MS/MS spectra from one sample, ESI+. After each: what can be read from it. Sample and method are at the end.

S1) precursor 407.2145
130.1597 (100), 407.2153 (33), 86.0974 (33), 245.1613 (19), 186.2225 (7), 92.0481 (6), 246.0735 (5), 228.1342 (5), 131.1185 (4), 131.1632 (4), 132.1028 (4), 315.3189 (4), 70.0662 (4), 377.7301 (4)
Neutral losses: C6H10O5 to 245.1613. Small ions: 130.1597 C8H20N+. Elutes at 92 s.

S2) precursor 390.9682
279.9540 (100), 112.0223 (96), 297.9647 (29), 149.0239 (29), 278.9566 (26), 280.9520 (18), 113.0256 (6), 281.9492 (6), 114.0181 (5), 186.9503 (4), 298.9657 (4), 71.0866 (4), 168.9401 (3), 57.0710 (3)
Reads as inorganic or metal-containing ion. Estimated probability 0.80. Elutes at 127 s.

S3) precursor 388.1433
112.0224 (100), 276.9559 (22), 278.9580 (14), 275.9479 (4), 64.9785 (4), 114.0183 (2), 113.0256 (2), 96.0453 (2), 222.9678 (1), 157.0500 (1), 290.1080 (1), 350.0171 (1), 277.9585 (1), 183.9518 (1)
Tentative formulas, best first: C17H26NO7S+ (score 0.15, explains 38%). Elutes at 187 s.

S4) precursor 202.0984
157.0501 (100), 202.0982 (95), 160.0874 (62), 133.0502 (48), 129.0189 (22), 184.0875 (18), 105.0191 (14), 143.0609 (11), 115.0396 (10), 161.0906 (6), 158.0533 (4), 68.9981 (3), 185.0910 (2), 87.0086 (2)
Neutral losses: H2O to 184.0875, C2H2O to 160.0874. Small ions: 160.0874 C9H10N3+, 143.0609 C9H7N2+. Elutes at 404 s.

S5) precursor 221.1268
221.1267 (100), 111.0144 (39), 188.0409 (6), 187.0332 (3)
The ion is C10H18N2NaO2+. Another ion of the same compound would help confirm this. Elutes at 413 s.

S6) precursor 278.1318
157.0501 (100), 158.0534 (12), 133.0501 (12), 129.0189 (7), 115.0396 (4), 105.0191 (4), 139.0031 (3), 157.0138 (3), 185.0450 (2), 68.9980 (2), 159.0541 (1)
[M+H]+ of C12H20O7, probably Triethyl citrate, CCOC(=O)CC(O)(CC(=O)OCC)C(=O)OCC. What was isolated is the M+1 isotope of that ion. Estimated probability 0.70. Elutes at 444 s.

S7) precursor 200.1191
200.1190 (100, C12H14N3+ precursor), 144.0688 (44, C9H8N2+•), 183.0924 (5, C12H11N2+ (loss of NH3)), 145.0719 (4), 182.1909 (2), 86.0975 (1), 143.0610 (1), 142.1594 (1)
[M+H]+ of C12H13N3; best candidate, uncertain: N-(propan-2-ylideneamino)quinolin-2-amine, CC(C)=NNc1ccc2ccccc2n1. Class: Quinolines and derivatives. Estimated probability 0.61. Elutes at 444 s.
Ranked candidates for C12H13N3 [M+H]+: N-(propan-2-ylideneamino)quinolin-2-amine, CC(C)=NNc1ccc2ccccc2n1 0.61; N-(propan-2-ylideneamino)quinolin-8-amine, CC(C)=NNc1cccc2cccnc12 0.11; none of these 0.28

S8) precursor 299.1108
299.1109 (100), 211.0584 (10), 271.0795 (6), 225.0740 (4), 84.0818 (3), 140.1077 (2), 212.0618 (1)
Neutral losses: C2H4 to 271.0795. Small ions: 140.1077 C8H14NO+. Elutes at 446 s.

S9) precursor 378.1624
378.1624 (100, C22H21FN3O2+ precursor), 332.1568 (28, C21H19FN3+ (loss of CH2O2)), 333.1603 (6), 278.1098 (1, C17H13FN3+), 100.1128 (1), 262.0912 (1)
Best ion formula, uncertain: C22H21FN3O2+. Estimated probability 0.60. Elutes at 476 s.

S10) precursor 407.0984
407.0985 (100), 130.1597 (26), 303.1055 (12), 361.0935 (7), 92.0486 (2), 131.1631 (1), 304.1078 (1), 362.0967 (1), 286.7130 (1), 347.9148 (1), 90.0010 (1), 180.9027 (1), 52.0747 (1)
Neutral losses: CH2O2 to 361.0935. Small ions: 130.1597 C8H20N+. Elutes at 483 s.

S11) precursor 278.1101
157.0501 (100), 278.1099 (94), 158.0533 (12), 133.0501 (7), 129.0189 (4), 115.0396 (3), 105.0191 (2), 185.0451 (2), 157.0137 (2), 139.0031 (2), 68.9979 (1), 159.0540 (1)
Small ions: 133.0501 C5H9O4+. Elutes at 487 s.

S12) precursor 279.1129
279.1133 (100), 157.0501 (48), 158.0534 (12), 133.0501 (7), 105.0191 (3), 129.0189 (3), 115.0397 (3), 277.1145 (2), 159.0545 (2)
Small ions: 133.0501 C5H9O4+, 129.0189 C5H5O4+, 115.0397 C5H7O3+, 105.0191 C3H5O4+. Tentative formulas, best first: C9H19N4O4S+ (score 0.15, explains 70%). Elutes at 489 s.

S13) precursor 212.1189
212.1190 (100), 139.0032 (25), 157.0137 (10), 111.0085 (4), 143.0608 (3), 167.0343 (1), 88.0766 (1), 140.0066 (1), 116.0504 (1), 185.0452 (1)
Small ions: 143.0608 C9H7N2+. Elutes at 489 s.

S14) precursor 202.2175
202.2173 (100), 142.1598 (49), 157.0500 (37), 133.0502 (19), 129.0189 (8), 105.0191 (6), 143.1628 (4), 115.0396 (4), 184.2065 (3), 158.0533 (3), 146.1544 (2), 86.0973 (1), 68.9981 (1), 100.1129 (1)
C12H28NO+; most likely C12H27NO as [M+H]+. No structure assigned. Elutes at 490 s.

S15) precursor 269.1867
84.0818 (100, C5H10N+), 154.1232 (86, C9H16NO+), 104.9931 (28), 155.1264 (9), 85.0852 (5), 186.9958 (3)
Best ion formula, uncertain: C14H25N2O3+. Class: Carboxylic acids and derivatives. Estimated probability 0.67. Elutes at 497 s.

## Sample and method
Organism or sample type: Homo sapiens
Instrument: Q Exactive
Run details: material: cultured cells
Project: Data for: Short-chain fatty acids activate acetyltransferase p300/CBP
